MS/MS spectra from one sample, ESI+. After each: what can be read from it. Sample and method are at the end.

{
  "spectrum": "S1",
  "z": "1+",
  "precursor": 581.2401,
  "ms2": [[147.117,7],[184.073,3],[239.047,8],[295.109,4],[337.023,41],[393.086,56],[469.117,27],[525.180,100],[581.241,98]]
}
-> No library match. Ranked ion formulas (unconfirmed): C23H42NaO15+, score 0.40; C29H43O8P2+, score 0.09. Losses from the precursor: C4H8 to 525.180. Small ions: 147.117 C11H15+. Observed at 487 s.

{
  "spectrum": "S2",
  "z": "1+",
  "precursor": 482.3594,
  "ms2": [[104.107,100,"C5H14NO+"],[125.000,4,"C2H6O4P+"],[184.073,22,"C5H15NO4P+"],[482.359,62,"precursor"]]
}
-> Likely the lipid LPC O-16:0 (C24H52NO6P, [M+H]+). Observed at 495 s.

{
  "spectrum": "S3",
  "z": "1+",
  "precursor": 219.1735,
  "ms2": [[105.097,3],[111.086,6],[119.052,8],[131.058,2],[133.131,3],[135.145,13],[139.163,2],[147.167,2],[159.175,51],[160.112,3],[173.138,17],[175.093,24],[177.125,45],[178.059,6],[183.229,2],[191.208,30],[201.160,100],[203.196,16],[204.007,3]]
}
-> Best ion formula, uncertain: C15H23O+. Observed at 505 s.

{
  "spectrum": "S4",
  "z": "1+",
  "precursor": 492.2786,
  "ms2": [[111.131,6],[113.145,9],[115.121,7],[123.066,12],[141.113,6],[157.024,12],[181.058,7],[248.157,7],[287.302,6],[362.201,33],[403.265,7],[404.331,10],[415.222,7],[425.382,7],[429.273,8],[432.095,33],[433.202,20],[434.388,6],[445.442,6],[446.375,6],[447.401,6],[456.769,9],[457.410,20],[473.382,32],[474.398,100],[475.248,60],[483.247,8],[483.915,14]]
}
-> Ion formula C23H42NO10+; adduct and structure open. This scan alone may not settle the call. Observed at 508 s.

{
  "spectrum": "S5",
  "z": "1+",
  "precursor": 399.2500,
  "ms2": [[199.084,16],[255.180,3],[299.198,100,"C13H32O5P+ (loss of C5H8O2)"],[353.278,2],[381.242,9]]
}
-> Likely Tri(butoxyethyl)phosphate, CCCCOCCOP(=O)(OCCOCCCC)OCCOCCCC (C18H39O7P, [M+H]+). Likely class: Organic phosphoric acids and derivatives. This scan alone may not settle the call. Observed at 510 s.
Ranked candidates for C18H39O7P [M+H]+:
- 0.85 Tri(butoxyethyl)phosphate, CCCCOCCOP(=O)(OCCOCCCC)OCCOCCCC
- 0.15 not listed

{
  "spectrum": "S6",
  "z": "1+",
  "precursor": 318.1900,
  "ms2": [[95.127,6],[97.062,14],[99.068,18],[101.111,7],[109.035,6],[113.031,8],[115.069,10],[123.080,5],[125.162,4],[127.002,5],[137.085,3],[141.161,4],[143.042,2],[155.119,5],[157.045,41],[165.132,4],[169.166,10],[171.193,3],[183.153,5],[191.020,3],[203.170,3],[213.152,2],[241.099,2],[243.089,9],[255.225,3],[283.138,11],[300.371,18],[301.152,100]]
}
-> Ion formula C15H28NO6+; adduct and structure open. This scan alone may not settle the call. Observed at 513 s.

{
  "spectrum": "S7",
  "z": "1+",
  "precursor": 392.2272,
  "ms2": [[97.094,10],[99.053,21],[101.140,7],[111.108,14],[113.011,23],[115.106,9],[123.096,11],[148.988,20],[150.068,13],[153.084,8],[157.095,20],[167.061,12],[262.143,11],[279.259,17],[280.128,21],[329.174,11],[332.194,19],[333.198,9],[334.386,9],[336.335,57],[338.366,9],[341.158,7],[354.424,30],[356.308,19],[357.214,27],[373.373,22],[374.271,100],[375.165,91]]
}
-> Best ion formula, uncertain: C18H34NO8+. This scan alone may not settle the call. Observed at 514 s.

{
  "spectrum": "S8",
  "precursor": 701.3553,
  "ms2": [[189.031,5,"C7H10O4P+"],[241.062,13,"C11H14O4P+"],[245.093,22,"C11H18O4P+"],[301.156,3],[371.198,4],[401.208,100,"C20H34O6P+"],[701.357,8,"precursor"]]
}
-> Best ion formula, uncertain: C35H59O10P2+. Observed at 515 s.

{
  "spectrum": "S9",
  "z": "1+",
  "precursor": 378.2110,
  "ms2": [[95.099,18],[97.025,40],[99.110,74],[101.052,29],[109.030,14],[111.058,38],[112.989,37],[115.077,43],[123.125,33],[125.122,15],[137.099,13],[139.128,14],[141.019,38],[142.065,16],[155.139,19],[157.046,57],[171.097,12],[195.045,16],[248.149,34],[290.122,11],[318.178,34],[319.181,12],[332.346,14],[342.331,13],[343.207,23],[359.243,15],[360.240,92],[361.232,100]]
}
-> Best ion formula, uncertain: C17H32NO8+. This scan alone may not settle the call. Observed at 520 s.

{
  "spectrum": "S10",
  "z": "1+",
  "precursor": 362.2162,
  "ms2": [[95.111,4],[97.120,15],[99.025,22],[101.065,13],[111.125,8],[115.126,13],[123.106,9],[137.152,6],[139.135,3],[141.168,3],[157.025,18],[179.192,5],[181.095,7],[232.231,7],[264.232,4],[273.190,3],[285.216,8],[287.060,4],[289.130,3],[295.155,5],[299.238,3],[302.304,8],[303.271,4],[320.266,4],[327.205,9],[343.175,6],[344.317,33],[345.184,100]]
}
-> Ion formula C17H32NO7+; adduct and structure open. This scan alone may not settle the call. Observed at 520 s.

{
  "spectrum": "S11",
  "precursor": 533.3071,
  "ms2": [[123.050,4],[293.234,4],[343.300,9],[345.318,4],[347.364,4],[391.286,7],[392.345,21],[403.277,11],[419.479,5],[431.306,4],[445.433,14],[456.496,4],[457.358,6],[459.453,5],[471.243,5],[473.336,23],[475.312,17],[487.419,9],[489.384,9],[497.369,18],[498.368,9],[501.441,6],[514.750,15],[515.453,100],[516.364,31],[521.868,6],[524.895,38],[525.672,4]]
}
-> Best ion formula, uncertain: C28H46NaO8+. This scan alone may not settle the call. Observed at 526 s.

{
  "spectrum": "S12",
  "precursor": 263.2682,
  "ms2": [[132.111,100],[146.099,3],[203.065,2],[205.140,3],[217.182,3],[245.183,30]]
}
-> Best ion formula, uncertain: C14H35N2O2+. This scan alone may not settle the call. Some main peaks are unassigned, so the spectrum may be mixed. Observed at 528 s.

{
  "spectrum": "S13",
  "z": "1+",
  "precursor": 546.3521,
  "ms2": [[104.107,3],[146.982,100,"C2H5NaO4P+"],[341.305,67,"C21H41O3+"],[363.286,3],[487.279,97,"C23H45NaO7P+ (loss of C3H9N)"],[546.353,18,"precursor"]]
}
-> Likely the lipid LPC 18:0 (C26H54NO7P, [M+Na]+). Observed at 530 s.

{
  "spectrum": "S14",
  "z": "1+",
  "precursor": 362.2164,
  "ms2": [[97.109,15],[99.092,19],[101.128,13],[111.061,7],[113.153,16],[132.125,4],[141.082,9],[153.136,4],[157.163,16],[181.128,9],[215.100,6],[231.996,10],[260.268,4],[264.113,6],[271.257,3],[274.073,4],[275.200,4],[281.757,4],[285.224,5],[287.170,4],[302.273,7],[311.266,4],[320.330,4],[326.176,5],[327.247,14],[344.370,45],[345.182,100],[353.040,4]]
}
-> Ion formula C17H32NO7+; adduct and structure open. This scan alone may not settle the call. Observed at 544 s.

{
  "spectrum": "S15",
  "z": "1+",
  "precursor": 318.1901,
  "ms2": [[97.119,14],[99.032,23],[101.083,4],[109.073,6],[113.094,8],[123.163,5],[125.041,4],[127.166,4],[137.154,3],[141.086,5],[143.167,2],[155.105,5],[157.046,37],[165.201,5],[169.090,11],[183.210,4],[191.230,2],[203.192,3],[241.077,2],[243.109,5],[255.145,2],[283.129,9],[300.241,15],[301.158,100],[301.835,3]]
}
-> Ion formula C15H28NO6+; adduct and structure open. This scan alone may not settle the call. Some main peaks are unassigned, so the spectrum may be mixed. Observed at 545 s.

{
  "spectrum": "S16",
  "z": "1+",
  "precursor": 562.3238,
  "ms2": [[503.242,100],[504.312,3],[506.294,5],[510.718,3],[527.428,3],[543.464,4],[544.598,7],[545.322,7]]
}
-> Best ion formula, uncertain: C26H54KNO7P+. This scan alone may not settle the call. Observed at 555 s.

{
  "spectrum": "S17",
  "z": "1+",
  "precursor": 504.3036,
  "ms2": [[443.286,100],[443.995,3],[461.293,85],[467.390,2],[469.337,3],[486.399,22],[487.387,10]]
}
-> Best ion formula, uncertain: C23H48NNaO7P+. This scan alone may not settle the call. Observed at 570 s.

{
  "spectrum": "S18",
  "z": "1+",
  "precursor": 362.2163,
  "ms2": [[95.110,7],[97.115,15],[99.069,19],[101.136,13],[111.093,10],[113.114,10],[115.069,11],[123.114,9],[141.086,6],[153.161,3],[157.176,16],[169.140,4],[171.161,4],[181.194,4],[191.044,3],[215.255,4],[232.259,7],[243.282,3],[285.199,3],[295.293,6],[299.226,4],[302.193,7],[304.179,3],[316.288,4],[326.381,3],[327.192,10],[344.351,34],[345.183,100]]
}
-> Ion formula C17H32NO7+; adduct and structure open. This scan alone may not settle the call. Observed at 575 s.

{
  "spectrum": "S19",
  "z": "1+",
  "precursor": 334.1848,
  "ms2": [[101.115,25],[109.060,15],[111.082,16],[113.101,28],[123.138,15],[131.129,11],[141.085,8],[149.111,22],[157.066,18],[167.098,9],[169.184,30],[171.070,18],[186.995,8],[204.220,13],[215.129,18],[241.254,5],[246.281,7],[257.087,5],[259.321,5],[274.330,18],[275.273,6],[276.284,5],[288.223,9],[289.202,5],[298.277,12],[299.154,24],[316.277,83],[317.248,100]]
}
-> Ion formula C15H28NO7+; adduct and structure open. This scan alone may not settle the call. Observed at 576 s.

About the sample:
Sample origin: Homo sapiens
MS platform: LTQ Velos ETD
Sample metadata: clinical group: reference population, no known metabolic disease; method: LC-MS/MS lipidomics positive mode; material: blood plasma
Study: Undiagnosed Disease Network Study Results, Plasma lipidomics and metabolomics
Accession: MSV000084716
